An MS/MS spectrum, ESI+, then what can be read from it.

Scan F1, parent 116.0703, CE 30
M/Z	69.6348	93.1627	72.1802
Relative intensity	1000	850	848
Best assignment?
Ion formula probably C5H10NO2+. A better scan would help confirm this. Some main peaks are unassigned, so the spectrum may be mixed. The spectrum may be mixed. It comes off at 18.8 min.

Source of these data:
MS platform: Thermo Scientific Q Exactive Plus
